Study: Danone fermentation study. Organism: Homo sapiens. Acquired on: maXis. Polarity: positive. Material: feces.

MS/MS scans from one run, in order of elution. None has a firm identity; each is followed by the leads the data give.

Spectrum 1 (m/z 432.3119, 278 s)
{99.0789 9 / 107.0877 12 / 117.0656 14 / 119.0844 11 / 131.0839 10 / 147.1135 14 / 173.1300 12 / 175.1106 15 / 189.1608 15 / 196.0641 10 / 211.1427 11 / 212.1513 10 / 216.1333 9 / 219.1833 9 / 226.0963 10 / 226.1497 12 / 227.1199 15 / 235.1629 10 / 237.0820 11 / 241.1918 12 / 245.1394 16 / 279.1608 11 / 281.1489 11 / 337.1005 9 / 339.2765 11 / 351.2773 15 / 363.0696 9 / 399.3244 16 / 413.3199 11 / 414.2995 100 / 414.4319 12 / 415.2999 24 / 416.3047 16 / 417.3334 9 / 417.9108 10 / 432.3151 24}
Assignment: Best ion formula, uncertain: C26H42NO4+.

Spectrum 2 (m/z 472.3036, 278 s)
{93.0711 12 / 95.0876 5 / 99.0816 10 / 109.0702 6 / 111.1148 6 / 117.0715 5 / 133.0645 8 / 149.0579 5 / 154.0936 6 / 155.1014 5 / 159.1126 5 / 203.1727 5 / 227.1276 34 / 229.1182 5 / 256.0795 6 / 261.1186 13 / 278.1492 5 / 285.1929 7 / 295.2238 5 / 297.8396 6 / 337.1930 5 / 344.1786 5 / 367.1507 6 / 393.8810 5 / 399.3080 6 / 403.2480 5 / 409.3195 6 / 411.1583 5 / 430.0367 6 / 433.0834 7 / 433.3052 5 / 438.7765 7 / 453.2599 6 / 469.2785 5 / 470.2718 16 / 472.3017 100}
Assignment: Best ion formula, uncertain: C26H43NNaO5+. This scan alone may not settle the call.

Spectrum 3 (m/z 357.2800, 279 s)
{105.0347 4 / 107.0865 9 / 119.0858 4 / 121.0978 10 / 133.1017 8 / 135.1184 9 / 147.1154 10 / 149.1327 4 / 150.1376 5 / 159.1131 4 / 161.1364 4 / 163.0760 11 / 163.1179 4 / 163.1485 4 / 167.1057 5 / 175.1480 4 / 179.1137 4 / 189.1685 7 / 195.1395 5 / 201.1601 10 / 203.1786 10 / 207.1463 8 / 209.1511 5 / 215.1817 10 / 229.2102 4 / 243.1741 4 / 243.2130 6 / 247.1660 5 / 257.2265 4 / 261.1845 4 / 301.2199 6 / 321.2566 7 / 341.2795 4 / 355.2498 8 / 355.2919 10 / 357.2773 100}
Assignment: Best ion formula, uncertain: C24H37O2+.

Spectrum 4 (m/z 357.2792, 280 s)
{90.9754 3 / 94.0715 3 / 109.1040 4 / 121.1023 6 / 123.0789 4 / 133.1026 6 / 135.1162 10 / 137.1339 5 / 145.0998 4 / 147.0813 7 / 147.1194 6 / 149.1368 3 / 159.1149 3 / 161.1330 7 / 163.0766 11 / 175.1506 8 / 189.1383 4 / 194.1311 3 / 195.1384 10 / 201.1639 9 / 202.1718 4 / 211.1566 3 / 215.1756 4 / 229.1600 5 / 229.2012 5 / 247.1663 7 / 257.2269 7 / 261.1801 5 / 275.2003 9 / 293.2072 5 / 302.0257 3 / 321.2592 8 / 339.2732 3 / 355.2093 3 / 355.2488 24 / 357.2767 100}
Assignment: Best ion formula, uncertain: C24H37O2+.

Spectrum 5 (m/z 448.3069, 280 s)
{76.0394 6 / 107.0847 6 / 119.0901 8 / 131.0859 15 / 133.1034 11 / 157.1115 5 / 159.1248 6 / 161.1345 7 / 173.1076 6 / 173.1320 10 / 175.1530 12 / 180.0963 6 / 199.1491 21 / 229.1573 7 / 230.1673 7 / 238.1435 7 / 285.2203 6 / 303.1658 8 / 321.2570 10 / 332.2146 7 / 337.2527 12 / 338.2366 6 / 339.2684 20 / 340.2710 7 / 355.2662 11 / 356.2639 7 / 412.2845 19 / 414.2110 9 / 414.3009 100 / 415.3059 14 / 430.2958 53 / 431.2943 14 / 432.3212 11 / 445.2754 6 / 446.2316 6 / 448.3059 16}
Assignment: The ion is C26H42NO5+.

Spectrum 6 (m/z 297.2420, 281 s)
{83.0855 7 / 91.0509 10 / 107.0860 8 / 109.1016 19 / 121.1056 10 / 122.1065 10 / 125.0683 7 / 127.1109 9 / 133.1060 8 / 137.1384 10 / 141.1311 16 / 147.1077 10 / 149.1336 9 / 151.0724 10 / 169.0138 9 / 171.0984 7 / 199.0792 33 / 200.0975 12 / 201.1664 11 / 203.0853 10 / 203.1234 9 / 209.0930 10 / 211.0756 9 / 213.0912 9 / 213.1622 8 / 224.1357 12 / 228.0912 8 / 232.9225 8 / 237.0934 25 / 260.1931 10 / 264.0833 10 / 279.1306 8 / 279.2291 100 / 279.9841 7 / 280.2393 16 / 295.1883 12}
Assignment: Best ion formula, uncertain: C18H33O3+. Much of the strong signal is not assigned to this ion.

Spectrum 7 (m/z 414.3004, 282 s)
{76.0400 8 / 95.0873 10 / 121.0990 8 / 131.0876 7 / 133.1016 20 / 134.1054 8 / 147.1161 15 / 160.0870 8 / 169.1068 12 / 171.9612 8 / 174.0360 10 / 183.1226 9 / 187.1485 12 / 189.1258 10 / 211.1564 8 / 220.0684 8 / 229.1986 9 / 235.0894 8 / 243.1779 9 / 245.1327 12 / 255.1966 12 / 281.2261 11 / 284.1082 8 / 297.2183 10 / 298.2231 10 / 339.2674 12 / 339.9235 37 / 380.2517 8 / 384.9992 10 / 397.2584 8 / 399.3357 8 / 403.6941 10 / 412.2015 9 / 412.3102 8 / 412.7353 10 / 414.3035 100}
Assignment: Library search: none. No formula scored well. Precursor loses C2H5NO2 to 339.2674. By mass alone: 160.0870 C9H10N3+, 147.1161 C11H15+, 133.1016 C10H13+.

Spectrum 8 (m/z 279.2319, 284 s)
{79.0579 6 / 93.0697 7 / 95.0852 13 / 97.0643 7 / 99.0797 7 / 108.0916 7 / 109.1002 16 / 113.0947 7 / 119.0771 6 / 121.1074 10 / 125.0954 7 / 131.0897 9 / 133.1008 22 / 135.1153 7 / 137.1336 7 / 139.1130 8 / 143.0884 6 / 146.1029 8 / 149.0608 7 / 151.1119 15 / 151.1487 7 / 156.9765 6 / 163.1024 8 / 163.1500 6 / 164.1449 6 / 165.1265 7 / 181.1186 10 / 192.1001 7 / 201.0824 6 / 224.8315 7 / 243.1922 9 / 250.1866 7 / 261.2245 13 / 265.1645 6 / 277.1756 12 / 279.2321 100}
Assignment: The ion is C18H31O2+.

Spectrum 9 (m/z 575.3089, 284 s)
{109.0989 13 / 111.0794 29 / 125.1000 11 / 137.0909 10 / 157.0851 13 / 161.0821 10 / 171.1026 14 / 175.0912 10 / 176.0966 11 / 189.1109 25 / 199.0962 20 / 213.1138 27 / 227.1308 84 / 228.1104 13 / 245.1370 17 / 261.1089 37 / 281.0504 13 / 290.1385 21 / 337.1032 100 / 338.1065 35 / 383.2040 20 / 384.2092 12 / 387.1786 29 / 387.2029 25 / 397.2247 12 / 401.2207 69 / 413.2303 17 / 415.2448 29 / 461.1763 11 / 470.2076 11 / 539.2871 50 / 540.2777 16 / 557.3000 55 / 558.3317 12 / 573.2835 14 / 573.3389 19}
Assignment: Best ion formula, uncertain: C28H47O12+. This scan alone may not settle the call.

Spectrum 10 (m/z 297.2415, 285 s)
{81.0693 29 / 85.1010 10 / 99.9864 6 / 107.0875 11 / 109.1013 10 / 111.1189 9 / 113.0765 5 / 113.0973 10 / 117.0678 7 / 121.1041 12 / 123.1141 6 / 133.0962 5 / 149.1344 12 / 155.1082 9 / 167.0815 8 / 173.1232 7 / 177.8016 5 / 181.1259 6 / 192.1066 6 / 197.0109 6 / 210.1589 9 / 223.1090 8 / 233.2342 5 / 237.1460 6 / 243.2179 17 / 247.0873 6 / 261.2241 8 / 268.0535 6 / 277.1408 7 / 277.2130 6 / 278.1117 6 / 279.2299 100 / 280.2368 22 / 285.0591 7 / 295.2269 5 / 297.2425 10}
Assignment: Best ion formula, uncertain: C18H33O3+.

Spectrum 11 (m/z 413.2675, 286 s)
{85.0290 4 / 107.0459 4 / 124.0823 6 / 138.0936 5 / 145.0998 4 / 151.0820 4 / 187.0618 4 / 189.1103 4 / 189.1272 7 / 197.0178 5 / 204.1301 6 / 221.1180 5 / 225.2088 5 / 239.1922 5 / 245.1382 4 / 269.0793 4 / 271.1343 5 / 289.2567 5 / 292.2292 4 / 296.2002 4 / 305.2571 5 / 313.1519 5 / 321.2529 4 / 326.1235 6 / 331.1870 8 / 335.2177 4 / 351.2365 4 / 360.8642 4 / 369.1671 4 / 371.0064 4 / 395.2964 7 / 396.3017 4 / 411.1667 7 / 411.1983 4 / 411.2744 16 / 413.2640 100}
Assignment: Best ion formula, uncertain: C24H38NaO4+. This scan alone may not settle the call.

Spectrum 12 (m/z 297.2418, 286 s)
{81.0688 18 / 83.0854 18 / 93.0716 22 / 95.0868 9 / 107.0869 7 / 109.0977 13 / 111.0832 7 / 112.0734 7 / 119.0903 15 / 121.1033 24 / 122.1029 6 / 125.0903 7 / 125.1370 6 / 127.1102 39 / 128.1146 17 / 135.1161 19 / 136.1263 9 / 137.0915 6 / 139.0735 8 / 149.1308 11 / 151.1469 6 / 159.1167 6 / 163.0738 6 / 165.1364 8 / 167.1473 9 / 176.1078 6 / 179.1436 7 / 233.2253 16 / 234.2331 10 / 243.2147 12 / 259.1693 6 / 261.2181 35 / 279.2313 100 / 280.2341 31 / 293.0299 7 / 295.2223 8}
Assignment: The ion is C18H33O3+. This scan alone may not settle the call.

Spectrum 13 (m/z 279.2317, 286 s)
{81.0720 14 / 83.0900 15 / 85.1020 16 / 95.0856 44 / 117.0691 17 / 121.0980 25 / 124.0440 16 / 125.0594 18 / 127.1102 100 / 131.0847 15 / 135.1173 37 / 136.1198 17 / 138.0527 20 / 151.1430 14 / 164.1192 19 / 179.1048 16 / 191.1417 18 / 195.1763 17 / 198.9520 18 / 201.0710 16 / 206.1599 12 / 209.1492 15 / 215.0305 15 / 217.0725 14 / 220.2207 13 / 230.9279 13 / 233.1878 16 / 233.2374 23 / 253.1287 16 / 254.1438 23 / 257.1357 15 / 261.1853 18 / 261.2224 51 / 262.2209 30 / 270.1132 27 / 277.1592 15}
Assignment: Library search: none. No formula scored well. By mass alone: 135.1173 C10H15+, 125.0594 C7H9O2+, 95.0856 C7H11+.

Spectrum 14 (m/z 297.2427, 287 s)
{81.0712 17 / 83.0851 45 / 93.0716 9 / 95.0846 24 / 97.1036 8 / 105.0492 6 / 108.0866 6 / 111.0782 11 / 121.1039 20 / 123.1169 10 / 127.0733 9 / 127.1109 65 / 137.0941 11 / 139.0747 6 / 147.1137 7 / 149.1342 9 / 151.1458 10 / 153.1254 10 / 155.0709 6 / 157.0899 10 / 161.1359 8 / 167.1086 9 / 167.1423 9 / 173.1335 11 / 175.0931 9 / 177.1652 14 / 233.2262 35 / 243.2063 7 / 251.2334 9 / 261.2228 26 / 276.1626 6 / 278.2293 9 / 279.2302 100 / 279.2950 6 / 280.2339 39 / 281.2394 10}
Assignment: The ion is C18H33O3+. This scan alone may not settle the call.

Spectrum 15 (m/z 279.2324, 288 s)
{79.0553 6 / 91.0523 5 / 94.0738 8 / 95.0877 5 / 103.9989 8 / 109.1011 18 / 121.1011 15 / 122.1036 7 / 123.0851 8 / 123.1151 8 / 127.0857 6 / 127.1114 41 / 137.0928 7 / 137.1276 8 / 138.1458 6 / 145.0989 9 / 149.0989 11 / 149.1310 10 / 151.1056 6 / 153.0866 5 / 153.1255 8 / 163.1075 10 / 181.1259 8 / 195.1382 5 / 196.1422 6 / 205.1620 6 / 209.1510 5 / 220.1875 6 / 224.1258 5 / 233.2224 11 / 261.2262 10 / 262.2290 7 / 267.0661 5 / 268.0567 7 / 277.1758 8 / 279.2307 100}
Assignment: Best ion formula, uncertain: C18H31O2+.

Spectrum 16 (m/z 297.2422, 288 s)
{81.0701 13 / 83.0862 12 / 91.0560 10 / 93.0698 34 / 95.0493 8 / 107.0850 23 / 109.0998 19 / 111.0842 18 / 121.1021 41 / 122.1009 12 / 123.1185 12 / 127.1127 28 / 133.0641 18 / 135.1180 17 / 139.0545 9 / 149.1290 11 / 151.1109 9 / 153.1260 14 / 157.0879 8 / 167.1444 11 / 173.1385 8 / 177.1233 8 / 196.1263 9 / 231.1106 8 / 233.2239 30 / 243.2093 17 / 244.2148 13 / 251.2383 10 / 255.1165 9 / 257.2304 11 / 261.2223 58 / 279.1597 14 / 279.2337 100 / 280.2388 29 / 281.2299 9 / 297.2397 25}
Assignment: The ion is C18H33O3+.
